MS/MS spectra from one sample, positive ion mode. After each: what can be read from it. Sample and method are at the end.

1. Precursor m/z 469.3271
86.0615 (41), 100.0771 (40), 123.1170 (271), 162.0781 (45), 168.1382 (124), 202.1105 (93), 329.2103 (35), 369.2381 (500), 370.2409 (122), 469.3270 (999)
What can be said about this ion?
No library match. Ranked ion formulas (unconfirmed): C25H45N2O6+ (score 0.15, explains 43%). Small ions: 162.0781 C7H8N5+, 123.1170 C9H15+. It comes off at 2.8 min.

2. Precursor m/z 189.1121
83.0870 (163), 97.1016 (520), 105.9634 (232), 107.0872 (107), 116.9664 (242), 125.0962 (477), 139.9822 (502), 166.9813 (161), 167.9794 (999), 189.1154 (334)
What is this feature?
Ion formula probably C9H17O4+. Much of the strong signal is not assigned to this ion. It comes off at 2.8 min.

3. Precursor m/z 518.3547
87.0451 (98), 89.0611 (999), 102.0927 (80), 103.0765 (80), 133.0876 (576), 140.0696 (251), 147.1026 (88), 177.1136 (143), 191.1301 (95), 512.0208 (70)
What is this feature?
Ion formula probably C23H52NO11+. This scan alone may not settle the call. It comes off at 2.8 min.

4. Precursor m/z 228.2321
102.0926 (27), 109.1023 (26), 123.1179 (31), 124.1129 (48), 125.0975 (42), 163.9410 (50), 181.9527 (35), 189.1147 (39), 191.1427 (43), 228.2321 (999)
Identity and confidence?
Ion formula probably C14H30NO+. This scan alone may not settle the call. It comes off at 2.8 min.

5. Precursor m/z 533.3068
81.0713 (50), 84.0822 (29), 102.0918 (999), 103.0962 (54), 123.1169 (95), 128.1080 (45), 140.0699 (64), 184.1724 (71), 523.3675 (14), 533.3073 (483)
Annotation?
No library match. No confident formula. Small ions: 123.1169 C9H15+, 102.0918 C5H12NO+. It comes off at 2.8 min.

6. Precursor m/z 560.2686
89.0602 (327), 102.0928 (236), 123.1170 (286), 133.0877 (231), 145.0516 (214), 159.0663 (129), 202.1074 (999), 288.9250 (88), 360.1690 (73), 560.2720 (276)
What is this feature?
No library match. No confident formula. Small ions: 145.0516 C7H5N4+, 123.1170 C9H15+, 89.0602 C4H9O2+. It comes off at 2.9 min.

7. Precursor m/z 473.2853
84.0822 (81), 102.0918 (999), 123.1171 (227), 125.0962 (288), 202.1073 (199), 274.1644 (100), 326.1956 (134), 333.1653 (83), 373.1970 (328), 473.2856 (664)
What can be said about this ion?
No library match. No confident formula. Small ions: 125.0962 C8H13O+, 123.1171 C9H15+, 102.0918 C5H12NO+. It comes off at 2.9 min.

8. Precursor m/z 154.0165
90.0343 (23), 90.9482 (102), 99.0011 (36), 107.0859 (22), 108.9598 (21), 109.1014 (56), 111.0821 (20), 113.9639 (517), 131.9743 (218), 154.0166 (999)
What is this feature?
Likely formula C6H4ClN3 ([M+H]+, ion C6H5ClN3+). It comes off at 2.9 min.

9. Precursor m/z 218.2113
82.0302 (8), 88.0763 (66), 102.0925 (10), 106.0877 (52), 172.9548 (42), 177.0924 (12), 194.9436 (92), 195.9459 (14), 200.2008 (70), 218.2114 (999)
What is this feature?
Composition C12H28NO2+; not identified further. It comes off at 2.9 min.

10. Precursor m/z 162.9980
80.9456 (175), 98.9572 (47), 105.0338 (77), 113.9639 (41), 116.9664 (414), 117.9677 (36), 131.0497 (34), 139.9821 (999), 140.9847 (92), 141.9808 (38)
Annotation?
Reads as inorganic or metal-containing ion. (p = 0.80). It comes off at 2.9 min.

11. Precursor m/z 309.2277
81.0710 (76, C6H9+), 89.0612 (67), 102.0926 (72), 117.0913 (999, C6H13O2+), 123.1186 (90), 145.0508 (65, C6H9O4+), 155.0338 (268), 175.1348 (206), 245.0739 (240), 263.0841 (76)
Annotation?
Likely formula C15H32O6 ([M+H]+, ion C15H33O6+). This scan alone may not settle the call. (p = 0.87). It comes off at 2.9 min.
Structure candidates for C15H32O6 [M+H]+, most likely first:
- OCCCOCCCOCCCOCCCOCCCO: 8%
- PPG (5), CC(O)COC(C)COC(C)COC(C)COC(C)CO: 4%
- none of these: 88%

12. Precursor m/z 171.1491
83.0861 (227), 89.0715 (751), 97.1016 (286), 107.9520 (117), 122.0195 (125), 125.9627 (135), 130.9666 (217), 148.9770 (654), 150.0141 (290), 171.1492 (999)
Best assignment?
Ion formula probably C9H19N2O+. It comes off at 2.9 min.

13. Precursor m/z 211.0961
88.0771 (28), 91.0553 (41, C7H7+), 95.0507 (59), 105.0339 (575, C7H5O+ benzoyl), 106.0382 (61), 107.0868 (29), 149.0597 (999, C9H9O2+ (piece *CCOC(=O)c1ccccc1)), 150.0633 (104), 192.1041 (28), 193.1256 (29)
What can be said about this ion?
[M+H]+ of C11H14O4, probably 2-(2-Hydroxyethoxy)ethyl benzoate, O=C(OCCOCCO)c1ccccc1. Class: Benzene and substituted derivatives. (p = 0.74). It comes off at 3.0 min.
Structure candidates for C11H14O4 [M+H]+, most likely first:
- 2-(2-Hydroxyethoxy)ethyl benzoate, O=C(OCCOCCO)c1ccccc1: 74%
- none of these: 26%

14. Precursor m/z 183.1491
84.9603 (29), 85.0653 (84, C5H9O+ (loss of C5H10N2)), 100.0761 (330, C5H10NO+ (loss of C5H9N)), 113.9639 (326), 131.9743 (121), 141.9586 (65), 156.1383 (999, C9H18NO+ (loss of HCN)), 157.1419 (114), 159.9691 (82), 183.1492 (149, C10H19N2O+ precursor)
Annotation?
Likely formula C10H18N2O ([M+H]+, ion C10H19N2O+). This scan alone may not settle the call. (p = 0.93). It comes off at 3.0 min.

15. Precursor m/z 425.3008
81.0713 (51), 84.0823 (53), 86.0614 (21), 90.9782 (61), 123.1171 (226, C9H15+), 140.1433 (244, C9H18N+), 141.1481 (40), 220.9382 (53), 286.1688 (21), 425.3006 (999, C23H41N2O5+ precursor)
Annotation?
Ion formula probably C23H41N2O5+. This ion alone may not settle the call. (p = 0.62). It comes off at 3.0 min.

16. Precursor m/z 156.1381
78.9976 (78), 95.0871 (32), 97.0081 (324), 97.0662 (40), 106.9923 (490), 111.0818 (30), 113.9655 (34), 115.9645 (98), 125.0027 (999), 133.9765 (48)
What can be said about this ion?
Composition C9H18NO+; not identified further. This scan alone may not settle the call. Much of the strong signal is not assigned to this ion. It comes off at 3.0 min.

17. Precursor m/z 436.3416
89.0609 (112), 102.0686 (47), 131.9826 (31), 133.0871 (57), 140.0699 (197), 146.8587 (34), 149.0233 (999, C8H5O3+), 150.0278 (39), 167.0338 (217, C8H7O4+), 328.7982 (38)
What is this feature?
Likely formula C26H42O4 ([M+NH4]+, ion C26H46NO4+). (p = 0.80). It comes off at 3.0 min.
Structure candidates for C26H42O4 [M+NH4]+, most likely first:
- Dinonyl phthalate, CCCCCCCCCOC(=O)c1ccccc1C(=O)OCCCCCCCCC: 10%
- dinonan-2-yl benzene-1,3-dicarboxylate, CCCCCCCC(C)OC(=O)c1cccc(C(=O)OC(C)CCCCCCC)c1: 3%
- Di(2,6-dimethyl-4-heptyl) phthalate, CC(C)CC(CC(C)C)OC(=O)c1ccccc1C(=O)OC(CC(C)C)CC(C)C: 3%
- none of these: 84%

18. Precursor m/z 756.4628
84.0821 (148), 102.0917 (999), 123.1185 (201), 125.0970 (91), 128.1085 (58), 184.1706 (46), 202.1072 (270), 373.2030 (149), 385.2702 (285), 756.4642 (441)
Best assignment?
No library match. Ranked ion formulas (unconfirmed): C38H66N3O12+ (score 0.09, explains 55%). Small ions: 125.0970 C8H13O+, 102.0917 C5H12NO+. It comes off at 3.0 min.

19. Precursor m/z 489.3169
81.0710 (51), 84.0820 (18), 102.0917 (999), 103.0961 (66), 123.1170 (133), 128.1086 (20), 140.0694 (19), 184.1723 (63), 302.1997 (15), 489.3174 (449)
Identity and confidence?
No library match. Ranked ion formulas (unconfirmed): C24H45N2O8+ (score 0.13, explains 50%). Small ions: 123.1170 C9H15+, 102.0917 C5H12NO+. It comes off at 3.0 min.

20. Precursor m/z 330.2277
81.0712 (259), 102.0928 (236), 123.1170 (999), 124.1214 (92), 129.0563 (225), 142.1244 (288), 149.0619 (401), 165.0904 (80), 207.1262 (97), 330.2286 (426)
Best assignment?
Ion formula probably C17H32NO5+. This scan alone may not settle the call. It comes off at 3.1 min.

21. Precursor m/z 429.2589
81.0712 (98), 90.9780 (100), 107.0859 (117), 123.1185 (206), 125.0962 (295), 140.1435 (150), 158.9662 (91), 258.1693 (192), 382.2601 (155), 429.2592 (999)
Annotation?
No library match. No confident formula. Small ions: 140.1435 C9H18N+, 125.0962 C8H13O+, 107.0859 C8H11+. It comes off at 3.1 min.

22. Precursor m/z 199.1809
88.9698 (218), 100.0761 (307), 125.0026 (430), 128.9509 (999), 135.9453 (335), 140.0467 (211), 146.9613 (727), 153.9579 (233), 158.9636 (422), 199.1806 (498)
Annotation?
Ion formula probably C11H23N2O+. This ion alone may not settle the call. Much of the strong signal is not assigned to this ion. It comes off at 3.1 min.

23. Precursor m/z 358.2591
81.0710 (49, C6H9+), 84.0818 (48), 102.0917 (999), 103.0963 (66), 123.1170 (160, C9H15+), 128.1088 (52), 155.0316 (107), 179.1059 (45), 311.1460 (95), 358.2589 (436, C19H36NO5+ precursor)
What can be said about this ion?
Ion formula probably C19H36NO5+. This scan alone may not settle the call. (p = 0.78). It comes off at 3.1 min.

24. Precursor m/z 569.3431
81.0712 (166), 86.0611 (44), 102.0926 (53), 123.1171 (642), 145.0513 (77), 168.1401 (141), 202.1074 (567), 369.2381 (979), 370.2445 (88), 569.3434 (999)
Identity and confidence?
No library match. Ranked ion formulas (unconfirmed): C29H49N2O9+ (score 0.23, explains 52%). Small ions: 145.0513 C7H5N4+, 123.1171 C9H15+. It comes off at 3.1 min.

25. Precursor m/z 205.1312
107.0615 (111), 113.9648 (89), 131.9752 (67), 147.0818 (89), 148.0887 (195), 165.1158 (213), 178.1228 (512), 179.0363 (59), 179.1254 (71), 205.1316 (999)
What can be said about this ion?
Composition C10H18N2NaO+; not identified further. This scan alone may not settle the call. It comes off at 3.1 min.

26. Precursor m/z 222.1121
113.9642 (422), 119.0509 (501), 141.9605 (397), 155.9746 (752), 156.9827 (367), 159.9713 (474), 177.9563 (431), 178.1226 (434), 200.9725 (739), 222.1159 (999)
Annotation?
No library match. No confident formula. Losses from the precursor: CO2 to 178.1226. It comes off at 3.2 min.

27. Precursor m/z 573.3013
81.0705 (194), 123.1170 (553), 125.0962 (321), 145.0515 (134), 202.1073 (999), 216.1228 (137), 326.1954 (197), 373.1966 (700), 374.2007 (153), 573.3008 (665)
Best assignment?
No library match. No confident formula. Small ions: 145.0515 C7H5N4+, 125.0962 C8H13O+, 123.1170 C9H15+, 81.0705 C6H9+. It comes off at 3.2 min.

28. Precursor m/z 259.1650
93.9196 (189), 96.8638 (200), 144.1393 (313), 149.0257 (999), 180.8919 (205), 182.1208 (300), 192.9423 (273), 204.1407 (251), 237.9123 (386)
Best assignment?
Ion formula probably C12H23N2O4+. This scan alone may not settle the call. Much of the strong signal is not assigned to this ion. It comes off at 3.2 min.

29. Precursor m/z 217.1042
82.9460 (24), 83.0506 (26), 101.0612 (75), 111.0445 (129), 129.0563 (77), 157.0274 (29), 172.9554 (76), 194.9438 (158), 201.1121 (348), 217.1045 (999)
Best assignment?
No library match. No confident formula. It comes off at 3.2 min.

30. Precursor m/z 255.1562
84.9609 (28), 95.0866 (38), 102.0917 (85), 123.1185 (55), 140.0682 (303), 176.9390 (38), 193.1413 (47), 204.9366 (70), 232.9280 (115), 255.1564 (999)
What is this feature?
Ion formula probably C12H24NaO4+. This ion alone may not settle the call. It comes off at 3.2 min.

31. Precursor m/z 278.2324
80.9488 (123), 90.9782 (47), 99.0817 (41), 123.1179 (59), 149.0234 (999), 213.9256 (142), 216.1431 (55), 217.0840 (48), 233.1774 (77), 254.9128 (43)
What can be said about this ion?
Composition C14H32NO4+; not identified further. This ion alone may not settle the call. It comes off at 3.2 min.

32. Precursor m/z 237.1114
89.0602 (207, C4H9O2+), 90.9781 (115), 111.0820 (135), 153.0910 (999, C9H13O2+ (loss of C4H4O2)), 154.0961 (62), 177.0909 (446, C11H13O2+ (loss of C2H4O2)), 195.1046 (450), 196.1076 (56), 213.9228 (269), 237.1133 (117, C13H17O4+ precursor)
What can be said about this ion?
Ion formula probably C13H17O4+. This spectrum alone may not be enough to confirm it. (p = 0.70). It comes off at 3.3 min.

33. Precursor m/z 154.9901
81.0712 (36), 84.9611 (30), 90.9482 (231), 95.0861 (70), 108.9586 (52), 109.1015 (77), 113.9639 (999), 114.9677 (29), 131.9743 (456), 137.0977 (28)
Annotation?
Likely iron adduct ion: FeC4H7N2O+. (p = 0.92). It comes off at 3.3 min.

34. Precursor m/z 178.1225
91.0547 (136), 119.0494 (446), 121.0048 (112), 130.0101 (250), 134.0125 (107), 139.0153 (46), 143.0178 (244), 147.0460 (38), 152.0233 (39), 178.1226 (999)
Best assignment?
Ion formula probably C11H16NO+. It comes off at 3.3 min.

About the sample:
Listed for the study as a whole: Homo sapiens, environmental samples
Mass spectrometer: Orbitrap (Q-Exactive)
Study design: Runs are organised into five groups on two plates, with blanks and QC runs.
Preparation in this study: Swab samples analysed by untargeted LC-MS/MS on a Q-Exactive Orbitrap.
Material: swab
Accession: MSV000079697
